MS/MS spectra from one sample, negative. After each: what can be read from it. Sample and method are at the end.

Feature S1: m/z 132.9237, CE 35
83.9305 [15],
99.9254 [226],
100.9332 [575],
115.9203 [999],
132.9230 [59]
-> Reads as inorganic or metal-containing ion. Estimated probability 0.80. RT 686 s.

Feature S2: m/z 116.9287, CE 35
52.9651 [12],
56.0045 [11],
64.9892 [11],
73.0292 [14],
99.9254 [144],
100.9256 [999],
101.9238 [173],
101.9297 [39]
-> Reads as inorganic or metal-containing ion. Estimated probability 0.80. RT 686 s.

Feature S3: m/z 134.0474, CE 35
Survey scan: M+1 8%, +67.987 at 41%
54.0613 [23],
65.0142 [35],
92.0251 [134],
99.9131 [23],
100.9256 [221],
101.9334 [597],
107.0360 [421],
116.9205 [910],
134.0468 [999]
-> Ion formula C5H4N5-; adduct and structure open. Some main peaks are unassigned, so the spectrum may be mixed. RT 687 s.

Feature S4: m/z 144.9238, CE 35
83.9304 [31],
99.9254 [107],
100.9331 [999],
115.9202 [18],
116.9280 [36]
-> Reads as inorganic or metal-containing ion. Estimated probability 0.80. RT 688 s.

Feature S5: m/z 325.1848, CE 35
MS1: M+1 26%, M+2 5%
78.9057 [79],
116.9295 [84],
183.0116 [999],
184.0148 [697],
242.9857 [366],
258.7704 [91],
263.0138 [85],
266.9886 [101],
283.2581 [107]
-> Tentative composition C18H29O3S-. Some main peaks are unassigned, so the spectrum may be mixed. RT 688 s.

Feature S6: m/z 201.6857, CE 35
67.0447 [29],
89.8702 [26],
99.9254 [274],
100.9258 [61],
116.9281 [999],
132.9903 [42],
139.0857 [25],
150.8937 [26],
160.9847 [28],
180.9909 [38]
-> Reads as inorganic or metal-containing ion. Estimated probability 0.80. The spectrum may be mixed. RT 689 s.

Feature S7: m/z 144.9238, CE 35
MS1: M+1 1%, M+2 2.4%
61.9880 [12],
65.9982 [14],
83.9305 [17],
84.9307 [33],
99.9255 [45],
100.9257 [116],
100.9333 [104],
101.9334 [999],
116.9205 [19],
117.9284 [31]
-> Reads as inorganic or metal-containing ion. Estimated probability 0.80. RT 689 s.

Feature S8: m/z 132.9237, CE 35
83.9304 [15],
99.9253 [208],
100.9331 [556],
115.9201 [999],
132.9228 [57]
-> Reads as inorganic or metal-containing ion. Estimated probability 0.80. RT 689 s.

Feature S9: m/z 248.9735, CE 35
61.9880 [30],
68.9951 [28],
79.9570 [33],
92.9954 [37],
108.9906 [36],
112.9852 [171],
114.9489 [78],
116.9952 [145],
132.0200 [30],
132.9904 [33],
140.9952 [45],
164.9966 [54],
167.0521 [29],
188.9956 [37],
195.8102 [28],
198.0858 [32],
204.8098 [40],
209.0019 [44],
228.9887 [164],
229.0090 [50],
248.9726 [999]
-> Likely iron adduct ion: FeC3H13O7S-. A better scan would help confirm this. Estimated probability 0.69. RT 689 s.

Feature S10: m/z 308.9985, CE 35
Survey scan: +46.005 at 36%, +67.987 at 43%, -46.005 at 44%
81.1051 [59],
92.9954 [58],
96.9597 [72],
97.9080 [59],
122.9762 [71],
153.1960 [61],
154.9924 [83],
204.9887 [999],
224.9955 [366] C6H3F5NaO2- loss of CH2F2O2,
240.9895 [186] C6H3F5NaO3- loss of CH2F2O,
248.9958 [73] C5H4F6NaO3- loss of C2HFO,
268.9844 [137],
288.9906 [92] C7H4F6NaO4- loss of HF,
289.3130 [64],
308.9980 [227] precursor
-> Tentative composition C7H5F7NaO4-. This ion alone may not settle the call. Estimated probability 0.72. RT 690 s.

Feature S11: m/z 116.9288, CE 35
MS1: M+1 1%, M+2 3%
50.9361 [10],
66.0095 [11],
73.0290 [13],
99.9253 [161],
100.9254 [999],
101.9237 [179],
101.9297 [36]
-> Reads as inorganic or metal-containing ion. Estimated probability 0.80. RT 690 s.

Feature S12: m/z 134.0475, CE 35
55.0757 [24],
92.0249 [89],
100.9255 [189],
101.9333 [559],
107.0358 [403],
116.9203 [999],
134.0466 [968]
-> Ion formula C5H4N5-; adduct and structure open. Some main peaks are unassigned, so the spectrum may be mixed. RT 690 s.

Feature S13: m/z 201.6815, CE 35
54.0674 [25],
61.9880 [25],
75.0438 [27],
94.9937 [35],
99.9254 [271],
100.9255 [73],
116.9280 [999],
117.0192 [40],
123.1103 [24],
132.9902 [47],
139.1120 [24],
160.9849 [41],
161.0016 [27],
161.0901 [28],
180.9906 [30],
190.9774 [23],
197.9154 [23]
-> Reads as inorganic or metal-containing ion. Estimated probability 0.80. The spectrum may be mixed. RT 691 s.

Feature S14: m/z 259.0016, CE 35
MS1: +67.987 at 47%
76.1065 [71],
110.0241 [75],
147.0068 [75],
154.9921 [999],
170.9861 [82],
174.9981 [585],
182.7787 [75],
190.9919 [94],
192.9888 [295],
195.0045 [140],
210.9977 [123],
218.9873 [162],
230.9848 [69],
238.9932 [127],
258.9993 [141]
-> Precursor loses HF to 238.9932, CH4S to 210.9977. RT 691 s.

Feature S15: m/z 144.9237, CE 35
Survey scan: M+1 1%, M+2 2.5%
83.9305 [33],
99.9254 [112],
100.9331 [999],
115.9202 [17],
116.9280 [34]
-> Reads as inorganic or metal-containing ion. Estimated probability 0.80. RT 692 s.

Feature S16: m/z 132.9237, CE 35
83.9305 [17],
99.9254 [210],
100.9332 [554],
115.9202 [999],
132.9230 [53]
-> Reads as inorganic or metal-containing ion. Estimated probability 0.80. RT 692 s.

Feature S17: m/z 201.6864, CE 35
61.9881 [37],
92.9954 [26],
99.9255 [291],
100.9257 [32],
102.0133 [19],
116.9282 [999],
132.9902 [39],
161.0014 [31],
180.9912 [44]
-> Reads as inorganic or metal-containing ion. Estimated probability 0.80. The spectrum may be mixed. RT 692 s.

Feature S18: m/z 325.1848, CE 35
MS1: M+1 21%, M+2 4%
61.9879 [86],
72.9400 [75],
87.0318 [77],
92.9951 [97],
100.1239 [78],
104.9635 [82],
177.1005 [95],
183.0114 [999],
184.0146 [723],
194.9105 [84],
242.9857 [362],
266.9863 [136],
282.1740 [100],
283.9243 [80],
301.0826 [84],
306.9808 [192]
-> Tentative composition C18H29O3S-. Some main peaks are unassigned, so the spectrum may be mixed. RT 693 s.

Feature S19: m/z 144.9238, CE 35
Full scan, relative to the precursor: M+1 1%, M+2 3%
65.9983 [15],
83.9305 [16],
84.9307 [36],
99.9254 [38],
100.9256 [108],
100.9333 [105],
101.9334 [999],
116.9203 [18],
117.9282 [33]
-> Reads as inorganic or metal-containing ion. Estimated probability 0.80. RT 693 s.

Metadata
Species: Homo sapiens
MS platform: Thermo Orbitrap Fusion Lumos Tribrid
Preparation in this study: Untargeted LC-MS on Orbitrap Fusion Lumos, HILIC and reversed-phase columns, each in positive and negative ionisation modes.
Method: reversed-phase negative mode
Material: pre-infusion CD19 CAR-T cells
Clinical group: leukemia
This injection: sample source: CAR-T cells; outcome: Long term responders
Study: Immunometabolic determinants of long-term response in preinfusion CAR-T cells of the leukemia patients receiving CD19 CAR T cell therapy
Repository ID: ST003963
